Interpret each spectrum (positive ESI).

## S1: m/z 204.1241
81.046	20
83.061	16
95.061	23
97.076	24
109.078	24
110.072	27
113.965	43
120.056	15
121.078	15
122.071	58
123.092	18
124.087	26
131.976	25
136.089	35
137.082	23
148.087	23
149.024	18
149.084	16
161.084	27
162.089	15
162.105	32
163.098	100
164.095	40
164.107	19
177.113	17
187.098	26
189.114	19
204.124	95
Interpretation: Composition C10H14N5+; not identified further. This scan alone may not settle the call. Confidence 0.98. Retention time: 595 s.
Peaks: 204.124: C10H14N5+ precursor; 187.098: C10H11N4+ (loss of NH3); 163.098: C8H11N4+ (loss of C2H3N); 149.084: C7H9N4+ (loss of C3H5N); 148.087: C8H10N3+ (loss of C2H4N2); 137.082: C6H9N4+ (loss of C4H5N); 136.089: C7H10N3+ (loss of C3H4N2); 124.087: C6H10N3+ (loss of C4H4N2); 123.092: C7H11N2+ (loss of C3H3N3); 122.071: C6H8N3+ (loss of C4H6N2); 121.078: C7H9N2+ (loss of C3H5N3); 120.056: C6H6N3+ (loss of C4H8N2); 110.072: C5H8N3+ (loss of C5H6N2); 109.078: C6H9N2+ (loss of C4H5N3); 97.076: C5H9N2+ (loss of C5H5N3); 95.061: C5H7N2+ (loss of C5H7N3); 83.061: C4H7N2+ (loss of C6H7N3); 81.046: C4H5N2+ (loss of C6H9N3)

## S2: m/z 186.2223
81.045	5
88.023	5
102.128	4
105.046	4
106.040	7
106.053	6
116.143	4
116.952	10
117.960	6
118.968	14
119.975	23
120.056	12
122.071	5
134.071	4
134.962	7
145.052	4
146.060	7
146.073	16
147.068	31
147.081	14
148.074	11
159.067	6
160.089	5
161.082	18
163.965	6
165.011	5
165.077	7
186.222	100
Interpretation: Tentative composition C12H28N+. May be an in-source fragment. Much of the strong signal is not assigned to this ion. Retention time: 597 s.

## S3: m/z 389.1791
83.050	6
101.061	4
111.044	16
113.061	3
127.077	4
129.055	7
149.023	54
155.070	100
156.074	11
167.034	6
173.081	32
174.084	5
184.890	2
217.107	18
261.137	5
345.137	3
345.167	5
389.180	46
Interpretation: [M+H]+ of C18H28O9; best candidate, uncertain: 1,4,7,14,17-pentaoxacyclotricosane-8,13,18,23-tetrone, O=C1CCCCC(=O)OCCOC(=O)CCCCC(=O)OCCOCCO1. Confidence 0.65. Retention time: 597 s.
Possible structures for C18H28O9 [M+H]+ (probability): 1,4,7,14,17-pentaoxacyclotricosane-8,13,18,23-tetrone, O=C1CCCCC(=O)OCCOC(=O)CCCCC(=O)OCCOCCO1: 65%; other: 35%
Peaks: 389.180: C18H29O9+ precursor; 217.107: C10H17O5+ (loss of C8H12O4); 173.081: C8H13O4+; 167.034: C8H7O4+; 155.070: C8H11O3+; 149.023: C8H5O3+; 129.055: C6H9O3+; 127.077: C7H11O2+; 111.044: C6H7O2+; 83.050: C5H7O+

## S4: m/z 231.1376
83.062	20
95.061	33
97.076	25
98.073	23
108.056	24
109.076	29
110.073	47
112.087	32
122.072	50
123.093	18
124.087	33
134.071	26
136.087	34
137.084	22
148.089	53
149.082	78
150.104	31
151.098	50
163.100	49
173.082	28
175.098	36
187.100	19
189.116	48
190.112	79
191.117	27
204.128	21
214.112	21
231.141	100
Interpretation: Precursor loses NH3 to 214.112, HCN to 204.128. Low-mass fragments fit 123.093 C7H11N2+, 109.076 C6H9N2+, 97.076 C5H9N2+, 95.061 C5H7N2+, 83.062 C4H7N2+. Retention time: 597 s.

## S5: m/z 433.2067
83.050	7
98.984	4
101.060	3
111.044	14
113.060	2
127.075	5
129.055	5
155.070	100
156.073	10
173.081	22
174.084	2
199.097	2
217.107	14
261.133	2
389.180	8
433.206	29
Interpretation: [M+H]+ of C20H32O10; best candidate, uncertain: 1,4,7,14,17,20-hexaoxacyclohexacosane-8,13,21,26-tetrone, O=C1CCCCC(=O)OCCOCCOC(=O)CCCCC(=O)OCCOCCO1. Likely class: Carboxylic acids and derivatives. Confidence 0.67. Retention time: 598 s.
Possible structures for C20H32O10 [M+H]+ (probability): 1,4,7,14,17,20-hexaoxacyclohexacosane-8,13,21,26-tetrone, O=C1CCCCC(=O)OCCOCCOC(=O)CCCCC(=O)OCCOCCO1: 67%; other: 33%
Peaks: 433.206: C20H33O10+ precursor; 389.180: C18H29O9+ (loss of C2H4O); 217.107: C10H17O5+; 173.081: C8H13O4+; 155.070: C8H11O3+; 129.055: C6H9O3+; 127.075: C7H11O2+; 111.044: C6H7O2+; 83.050: C5H7O+

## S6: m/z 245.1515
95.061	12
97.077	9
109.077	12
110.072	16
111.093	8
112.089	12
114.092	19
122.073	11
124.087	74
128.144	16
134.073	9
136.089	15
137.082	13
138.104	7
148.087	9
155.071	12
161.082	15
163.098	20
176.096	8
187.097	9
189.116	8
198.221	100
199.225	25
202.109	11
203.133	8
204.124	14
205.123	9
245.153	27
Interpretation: Tentative composition C12H17N6+. Another ion of the same compound would help confirm this. Confidence 0.88. Retention time: 598 s.
Peaks: 245.153: C12H17N6+ precursor; 204.124: C10H14N5+ (loss of C2H3N); 202.109: C10H12N5+ (loss of C2H5N); 187.097: C10H11N4+ (loss of C2H6N2); 163.098: C8H11N4+ (loss of C4H6N2); 161.082: C8H9N4+ (loss of C4H8N2); 148.087: C8H10N3+ (loss of C4H7N3); 138.104: C7H12N3+ (loss of C5H5N3); 137.082: C6H9N4+ (loss of C6H8N2); 136.089: C7H10N3+ (loss of C5H7N3); 134.073: C7H8N3+ (loss of C5H9N3); 124.087: C6H10N3+ (loss of C6H7N3); 122.073: C6H8N3+ (loss of C6H9N3); 112.089: C5H10N3+ (loss of C7H7N3); 111.093: C6H11N2+ (loss of C6H6N4); 110.072: C5H8N3+ (loss of C7H9N3); 109.077: C6H9N2+ (loss of C6H8N4); 97.077: C5H9N2+ (loss of C7H8N4); 95.061: C5H7N2+ (loss of C7H10N4)

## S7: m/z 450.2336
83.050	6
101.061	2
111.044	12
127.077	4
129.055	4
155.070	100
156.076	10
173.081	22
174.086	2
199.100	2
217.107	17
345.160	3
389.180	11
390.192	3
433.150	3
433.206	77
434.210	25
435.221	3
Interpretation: Likely 1,4,7,14,17,20-hexaoxacyclohexacosane-8,13,21,26-tetrone, O=C1CCCCC(=O)OCCOCCOC(=O)CCCCC(=O)OCCOCCO1 (C20H32O10, [M+NH4]+). Likely class: Carboxylic acids and derivatives. Confidence 0.74. Retention time: 601 s.
Possible structures for C20H32O10 [M+NH4]+ (probability): 1,4,7,14,17,20-hexaoxacyclohexacosane-8,13,21,26-tetrone, O=C1CCCCC(=O)OCCOCCOC(=O)CCCCC(=O)OCCOCCO1: 74%; other: 26%
Peaks: 433.206: C20H33O10+ (loss of NH3); 389.180: C18H29O9+ (loss of C2H7NO); 217.107: C10H17O5+; 173.081: C8H13O4+; 155.070: C8H11O3+; 111.044: C6H7O2+; 83.050: C5H7O+

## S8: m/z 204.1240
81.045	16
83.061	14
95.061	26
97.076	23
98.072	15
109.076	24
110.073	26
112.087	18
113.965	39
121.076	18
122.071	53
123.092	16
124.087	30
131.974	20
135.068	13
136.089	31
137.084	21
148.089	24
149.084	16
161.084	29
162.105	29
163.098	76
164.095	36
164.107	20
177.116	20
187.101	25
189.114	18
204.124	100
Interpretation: Composition C10H14N5+; not identified further. This scan alone may not settle the call. Confidence 0.98. Retention time: 602 s.
Peaks: 204.124: C10H14N5+ precursor; 164.095: C7H10N5+ (loss of C3H4); 163.098: C8H11N4+ (loss of C2H3N); 161.084: C8H9N4+ (loss of C2H5N); 149.084: C7H9N4+ (loss of C3H5N); 148.089: C8H10N3+ (loss of C2H4N2); 137.084: C6H9N4+ (loss of C4H5N); 136.089: C7H10N3+ (loss of C3H4N2); 135.068: C6H7N4+ (loss of C4H7N); 124.087: C6H10N3+ (loss of C4H4N2); 123.092: C7H11N2+ (loss of C3H3N3); 122.071: C6H8N3+ (loss of C4H6N2); 121.076: C7H9N2+ (loss of C3H5N3); 112.087: C5H10N3+ (loss of C5H4N2); 110.073: C5H8N3+ (loss of C5H6N2); 109.076: C6H9N2+ (loss of C4H5N3); 98.072: C4H8N3+ (loss of C6H6N2); 97.076: C5H9N2+ (loss of C5H5N3); 95.061: C5H7N2+ (loss of C5H7N3); 83.061: C4H7N2+ (loss of C6H7N3); 81.045: C4H5N2+ (loss of C6H9N3)

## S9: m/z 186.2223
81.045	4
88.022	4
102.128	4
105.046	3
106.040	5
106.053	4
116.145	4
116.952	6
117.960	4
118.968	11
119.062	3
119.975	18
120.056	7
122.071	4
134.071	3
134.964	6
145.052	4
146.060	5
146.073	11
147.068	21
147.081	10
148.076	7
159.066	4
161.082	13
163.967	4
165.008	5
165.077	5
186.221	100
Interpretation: Tentative composition C12H28N+. May be an in-source fragment. Retention time: 602 s.

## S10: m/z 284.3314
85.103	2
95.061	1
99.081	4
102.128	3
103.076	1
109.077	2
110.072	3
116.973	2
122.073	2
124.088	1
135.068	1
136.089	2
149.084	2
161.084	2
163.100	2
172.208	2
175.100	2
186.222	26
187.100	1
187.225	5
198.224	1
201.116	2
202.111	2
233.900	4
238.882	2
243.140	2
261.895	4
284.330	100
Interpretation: Tentative composition C19H42N+. This scan alone may not settle the call. Confidence 0.81. Retention time: 603 s.
Peaks: 284.330: C19H42N+ precursor; 198.224: C13H28N+ (loss of C6H14); 186.222: C12H28N+ (loss of C7H14); 102.128: C6H16N+ (loss of C13H26); 85.103: C6H13+ (loss of C13H29N)

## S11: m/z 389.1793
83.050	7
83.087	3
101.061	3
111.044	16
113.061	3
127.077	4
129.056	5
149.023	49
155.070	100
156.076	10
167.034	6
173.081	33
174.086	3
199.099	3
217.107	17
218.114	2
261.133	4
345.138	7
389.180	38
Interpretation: [M+H]+ of C18H28O9; best candidate, uncertain: 1,4,7,14,17-pentaoxacyclotricosane-8,13,18,23-tetrone, O=C1CCCCC(=O)OCCOC(=O)CCCCC(=O)OCCOCCO1. Confidence 0.65. Retention time: 603 s.
Possible structures for C18H28O9 [M+H]+ (probability): 1,4,7,14,17-pentaoxacyclotricosane-8,13,18,23-tetrone, O=C1CCCCC(=O)OCCOC(=O)CCCCC(=O)OCCOCCO1: 65%; other: 35%
Peaks: 389.180: C18H29O9+ precursor; 261.133: C12H21O6+ (loss of C6H8O3); 217.107: C10H17O5+ (loss of C8H12O4); 173.081: C8H13O4+; 167.034: C8H7O4+; 155.070: C8H11O3+; 149.023: C8H5O3+; 129.056: C6H9O3+; 111.044: C6H7O2+; 83.050: C5H7O+

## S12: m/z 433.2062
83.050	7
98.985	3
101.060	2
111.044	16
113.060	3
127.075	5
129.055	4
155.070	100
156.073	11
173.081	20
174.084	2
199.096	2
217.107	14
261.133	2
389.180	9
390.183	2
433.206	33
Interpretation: [M+H]+ of C20H32O10; best candidate, uncertain: 1,4,7,14,17,20-hexaoxacyclohexacosane-8,13,21,26-tetrone, O=C1CCCCC(=O)OCCOCCOC(=O)CCCCC(=O)OCCOCCO1. Likely class: Carboxylic acids and derivatives. Confidence 0.67. Retention time: 603 s.
Possible structures for C20H32O10 [M+H]+ (probability): 1,4,7,14,17,20-hexaoxacyclohexacosane-8,13,21,26-tetrone, O=C1CCCCC(=O)OCCOCCOC(=O)CCCCC(=O)OCCOCCO1: 67%; other: 33%
Peaks: 433.206: C20H33O10+ precursor; 389.180: C18H29O9+ (loss of C2H4O); 217.107: C10H17O5+; 173.081: C8H13O4+; 155.070: C8H11O3+; 129.055: C6H9O3+; 127.075: C7H11O2+; 111.044: C6H7O2+; 83.050: C5H7O+

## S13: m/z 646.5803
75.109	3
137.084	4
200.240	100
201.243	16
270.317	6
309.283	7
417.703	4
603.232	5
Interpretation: Tentative composition C41H76NO4+. This scan alone may not settle the call. Much of the strong signal is not assigned to this ion. Retention time: 604 s.

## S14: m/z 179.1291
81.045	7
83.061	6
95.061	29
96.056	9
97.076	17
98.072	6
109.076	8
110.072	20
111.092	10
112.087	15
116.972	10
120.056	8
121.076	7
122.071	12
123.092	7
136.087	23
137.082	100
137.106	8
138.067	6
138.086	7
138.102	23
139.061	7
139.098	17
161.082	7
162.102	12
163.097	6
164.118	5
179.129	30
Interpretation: Composition C9H15N4+; not identified further. This scan alone may not settle the call. Confidence 0.97. Retention time: 605 s.
Peaks: 179.129: C9H15N4+ precursor; 163.097: C8H11N4+ (loss of CH4); 162.102: C9H12N3+ (loss of NH3); 139.098: C6H11N4+ (loss of C3H4); 138.102: C7H12N3+ (loss of C2H3N); 137.082: C6H9N4+ (loss of C3H6); 136.087: C7H10N3+ (loss of C2H5N); 123.092: C7H11N2+ (loss of C2H4N2); 122.071: C6H8N3+ (loss of C3H7N); 121.076: C7H9N2+ (loss of C2H6N2); 120.056: C6H6N3+ (loss of C3H9N); 112.087: C5H10N3+ (loss of C4H5N); 111.092: C6H11N2+ (loss of C3H4N2); 110.072: C5H8N3+ (loss of C4H7N); 109.076: C6H9N2+ (loss of C3H6N2); 98.072: C4H8N3+ (loss of C5H7N); 97.076: C5H9N2+ (loss of C4H6N2); 96.056: C4H6N3+ (loss of C5H9N); 95.061: C5H7N2+ (loss of C4H8N2); 83.061: C4H7N2+ (loss of C5H8N2); 81.045: C4H5N2+ (loss of C5H10N2)

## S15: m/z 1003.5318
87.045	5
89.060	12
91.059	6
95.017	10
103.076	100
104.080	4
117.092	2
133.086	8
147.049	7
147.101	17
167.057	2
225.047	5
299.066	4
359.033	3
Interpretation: Low-mass fragments fit 89.060 C4H9O2+, 87.045 C4H7O2+. Retention time: 606 s.

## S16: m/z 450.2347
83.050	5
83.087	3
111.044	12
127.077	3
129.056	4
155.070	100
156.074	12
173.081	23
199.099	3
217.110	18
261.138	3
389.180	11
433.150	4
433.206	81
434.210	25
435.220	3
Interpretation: Likely 1,4,7,14,17,20-hexaoxacyclohexacosane-8,13,21,26-tetrone, O=C1CCCCC(=O)OCCOCCOC(=O)CCCCC(=O)OCCOCCO1 (C20H32O10, [M+NH4]+). Likely class: Carboxylic acids and derivatives. Confidence 0.74. Retention time: 607 s.
Possible structures for C20H32O10 [M+NH4]+ (probability): 1,4,7,14,17,20-hexaoxacyclohexacosane-8,13,21,26-tetrone, O=C1CCCCC(=O)OCCOCCOC(=O)CCCCC(=O)OCCOCCO1: 74%; other: 26%
Peaks: 433.206: C20H33O10+ (loss of NH3); 389.180: C18H29O9+ (loss of C2H7NO); 173.081: C8H13O4+; 155.070: C8H11O3+; 111.044: C6H7O2+; 83.050: C5H7O+

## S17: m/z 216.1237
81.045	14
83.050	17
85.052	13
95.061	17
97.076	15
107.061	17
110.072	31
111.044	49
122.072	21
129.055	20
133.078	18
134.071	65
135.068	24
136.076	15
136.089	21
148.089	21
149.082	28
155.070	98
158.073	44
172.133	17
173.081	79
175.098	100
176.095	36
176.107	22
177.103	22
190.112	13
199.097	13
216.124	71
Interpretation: Tentative composition C9H15N5Na+. Another ion of the same compound would help confirm this. Confidence 0.62. Retention time: 607 s.
Peaks: 216.124: C9H15N5Na+ precursor; 199.097: C9H12N4Na+ (loss of NH3); 173.081: C7H10N4Na+ (loss of C2H5N); 149.082: C7H9N4+ (loss of C2H6NNa); 148.089: C8H10N3+ (loss of CH5N2Na); 136.089: C7H10N3+ (loss of C2H5N2Na); 135.068: C6H7N4+ (loss of C3H8NNa); 134.071: C7H8N3+ (loss of C2H7N2Na); 133.078: C8H9N2+ (loss of CH6N3Na); 122.072: C6H8N3+ (loss of C3H7N2Na); 110.072: C5H8N3+ (loss of C4H7N2Na); 107.061: C6H7N2+ (loss of C3H8N3Na); 97.076: C5H9N2+ (loss of C4H6N3Na); 95.061: C5H7N2+ (loss of C4H8N3Na); 81.045: C4H5N2+ (loss of C5H10N3Na)

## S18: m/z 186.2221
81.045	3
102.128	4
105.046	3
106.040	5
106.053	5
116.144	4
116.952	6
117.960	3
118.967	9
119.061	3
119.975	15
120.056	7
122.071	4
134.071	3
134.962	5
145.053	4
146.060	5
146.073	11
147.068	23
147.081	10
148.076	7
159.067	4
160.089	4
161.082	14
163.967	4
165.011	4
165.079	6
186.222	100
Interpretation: Tentative composition C12H28N+. May be an in-source fragment. Retention time: 608 s.

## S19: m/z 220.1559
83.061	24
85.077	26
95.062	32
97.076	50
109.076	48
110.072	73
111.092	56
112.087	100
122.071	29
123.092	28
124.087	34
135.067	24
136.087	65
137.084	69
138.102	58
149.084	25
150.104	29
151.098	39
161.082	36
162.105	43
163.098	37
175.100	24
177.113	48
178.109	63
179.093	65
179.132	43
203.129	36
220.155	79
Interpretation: Tentative composition C11H18N5+. Confidence 0.52. Retention time: 609 s.
Peaks: 220.155: C11H18N5+ precursor; 203.129: C11H15N4+ (loss of NH3); 178.109: C8H12N5+ (loss of C3H6); 163.098: C8H11N4+ (loss of C3H7N); 161.082: C8H9N4+ (loss of C3H9N); 151.098: C7H11N4+ (loss of C4H7N); 150.104: C8H12N3+ (loss of C3H6N2); 149.084: C7H9N4+ (loss of C4H9N); 138.102: C7H12N3+ (loss of C4H6N2); 137.084: C6H9N4+ (loss of C5H9N); 136.087: C7H10N3+ (loss of C4H8N2); 135.067: C6H7N4+ (loss of C5H11N); 124.087: C6H10N3+ (loss of C5H8N2); 123.092: C7H11N2+ (loss of C4H7N3); 122.071: C6H8N3+ (loss of C5H10N2); 112.087: C5H10N3+ (loss of C6H8N2); 111.092: C6H11N2+ (loss of C5H7N3); 110.072: C5H8N3+ (loss of C6H10N2); 109.076: C6H9N2+ (loss of C5H9N3); 97.076: C5H9N2+ (loss of C6H9N3); 95.062: C5H7N2+ (loss of C6H11N3); 85.077: C4H9N2+ (loss of C7H9N3); 83.061: C4H7N2+ (loss of C7H11N3)

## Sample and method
Acquired on: Q Exactive
Study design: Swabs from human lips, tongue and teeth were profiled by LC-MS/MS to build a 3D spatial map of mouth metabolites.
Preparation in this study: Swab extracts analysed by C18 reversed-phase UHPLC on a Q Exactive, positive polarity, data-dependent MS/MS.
Sample: run type: standard; method: C18 RP-UHPLC, Q Exactive, positive mode
Study: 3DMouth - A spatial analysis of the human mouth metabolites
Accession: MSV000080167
